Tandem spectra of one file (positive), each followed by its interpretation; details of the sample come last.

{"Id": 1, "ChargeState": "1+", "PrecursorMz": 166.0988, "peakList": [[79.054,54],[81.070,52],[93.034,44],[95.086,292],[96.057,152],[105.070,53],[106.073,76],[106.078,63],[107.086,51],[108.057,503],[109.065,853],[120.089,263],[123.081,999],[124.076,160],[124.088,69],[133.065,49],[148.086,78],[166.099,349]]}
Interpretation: Fragments with one fitting formula: 124.076 C7H10NO+, 123.081 C8H11O+, 109.065 C7H9O+, 107.086 C8H11+, 105.070 C8H9+, 95.086 C7H11+, 81.070 C6H9+, 79.054 C6H7+. tR 7.0 min.

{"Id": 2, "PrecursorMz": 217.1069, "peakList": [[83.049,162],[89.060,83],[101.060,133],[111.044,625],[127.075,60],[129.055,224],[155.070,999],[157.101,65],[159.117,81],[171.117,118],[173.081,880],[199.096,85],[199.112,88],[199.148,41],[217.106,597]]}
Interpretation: [M+H]+ of C10H16O5; a weak lead is Lactone G (AA-DEG), O=C1CCCCC(=O)OCCOCCO1 or something close to it. Estimated probability 0.61. tR 8.0 min.
Peak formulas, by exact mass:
- 83.049 C5H7O+
- 89.060 C4H9O2+
- 101.060 C5H9O2+
- 111.044 C6H7O2+
- 127.075 C7H11O2+ loss of C3H6O3
- 129.055 C6H9O3+ loss of C4H8O2
- 155.070 C8H11O3+ loss of C2H6O2
- 173.081 C8H13O4+ loss of C2H4O
- 199.096 C10H15O4+ loss of H2O
- 217.106 C10H17O5+ (precursor)
Structure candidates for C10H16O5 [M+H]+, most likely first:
- Lactone G (AA-DEG), O=C1CCCCC(=O)OCCOCCO1, p=0.43
- something else, p=0.57

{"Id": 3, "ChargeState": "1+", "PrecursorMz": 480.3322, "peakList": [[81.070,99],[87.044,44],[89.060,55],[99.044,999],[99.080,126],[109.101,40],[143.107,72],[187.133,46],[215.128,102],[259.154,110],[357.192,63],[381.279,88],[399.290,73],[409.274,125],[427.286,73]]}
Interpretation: C27H46NO6+; most likely C27H42O6 as [M+NH4]+. No structure assigned. Estimated probability 0.87. tR 8.3 min.
Peak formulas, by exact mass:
- 81.070 C6H9+
- 87.044 C4H7O2+
- 99.044 C5H7O2+
- 99.080 C6H11O+
- 109.101 C8H13+
- 143.107 C8H15O2+
- 187.133 C10H19O3+
- 215.128 C11H19O4+
- 259.154 C13H23O5+
- 381.279 C26H37O2+ loss of CH9NO4
- 399.290 C26H39O3+ loss of CH7NO3
- 409.274 C27H37O3+ loss of H9NO3
- 427.286 C27H39O4+ loss of 2 H2O + NH3
Structure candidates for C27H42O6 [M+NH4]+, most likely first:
- shidasterone, CC1(C)CCC(C(C)(O)C2CCC3(O)C4=CC(=O)C5CC(O)C(O)CC5(C)C4CCC23C)O1, p=0.40
- 3-dehydroecdysone, CC(C(O)CCC(C)(C)O)C1CCC2(O)C3=CC(=O)C4CC(=O)C(O)CC4(C)C3CCC12C, p=0.22
- Podecdysone B, CC(C)(O)CCC(O)C(C)(O)C1CC=C2C3=C(CCC21C)C1(C)CC(O)C(O)CC1C(=O)C3, p=0.08
- CC(C1CCC(C)(C)O1)C1CCC2(O)C3=CC(=O)C4CC(O)C(O)CC4(C)C3C(O)CC12C, p=0.03
- something else, p=0.27

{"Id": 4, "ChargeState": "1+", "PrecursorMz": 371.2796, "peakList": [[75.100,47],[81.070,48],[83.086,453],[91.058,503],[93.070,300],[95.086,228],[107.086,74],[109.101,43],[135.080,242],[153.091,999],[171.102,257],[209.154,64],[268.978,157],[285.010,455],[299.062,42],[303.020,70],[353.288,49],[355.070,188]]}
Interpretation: Ion formula probably C21H39O5+. Estimated probability 0.84. tR 10.6 min.
Peak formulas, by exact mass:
- 81.070 C6H9+
- 83.086 C6H11+
- 93.070 C7H9+
- 95.086 C7H11+
- 107.086 C8H11+
- 109.101 C8H13+
- 135.080 C9H11O+
- 153.091 C9H13O2+
- 171.102 C9H15O3+
- 209.154 C13H21O2+

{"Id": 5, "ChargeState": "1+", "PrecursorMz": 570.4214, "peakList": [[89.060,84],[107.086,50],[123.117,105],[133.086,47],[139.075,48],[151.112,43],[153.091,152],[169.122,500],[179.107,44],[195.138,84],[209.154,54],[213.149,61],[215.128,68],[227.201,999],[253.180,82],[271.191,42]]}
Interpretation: [M+NH4]+ of C28H56O10; probably CCCCCCCCCCCC(=O)OCCOCCOCCOCCOCCOCCOCCOCCO or a near isomer. Estimated probability 0.71. tR 10.7 min.
Peak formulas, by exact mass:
- 89.060 C4H9O2+
- 107.086 C8H11+
- 123.117 C9H15+
- 133.086 C6H13O3+
- 139.075 C8H11O2+
- 151.112 C10H15O+
- 153.091 C9H13O2+
- 169.122 C10H17O2+
- 179.107 C11H15O2+
- 195.138 C12H19O2+
- 209.154 C13H21O2+
- 213.149 C12H21O3+
- 215.128 C11H19O4+
- 227.201 C14H27O2+
- 253.180 C15H25O3+
- 271.191 C15H27O4+
Structure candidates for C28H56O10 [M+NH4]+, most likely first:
- CCCCCCCCCCCC(=O)OCCOCCOCCOCCOCCOCCOCCOCCO, p=0.71
- something else, p=0.29

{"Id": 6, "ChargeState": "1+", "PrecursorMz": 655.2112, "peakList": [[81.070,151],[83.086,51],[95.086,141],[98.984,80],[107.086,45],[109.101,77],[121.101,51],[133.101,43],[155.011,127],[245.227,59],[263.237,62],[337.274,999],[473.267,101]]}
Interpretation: Fragments with one fitting formula: 121.101 C9H13+, 109.101 C8H13+, 95.086 C7H11+, 83.086 C6H11+, 81.070 C6H9+. tR 13.1 min.

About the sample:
Source given for the study: environmental samples
MS platform: Q Exactive
Study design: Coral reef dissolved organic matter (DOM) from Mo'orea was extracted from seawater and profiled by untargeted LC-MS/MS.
Method: Q Exactive LC-MS/MS, PPL extract
Material: seawater DOM (PPL extract)
Setting: coral reef, Mo'orea
Data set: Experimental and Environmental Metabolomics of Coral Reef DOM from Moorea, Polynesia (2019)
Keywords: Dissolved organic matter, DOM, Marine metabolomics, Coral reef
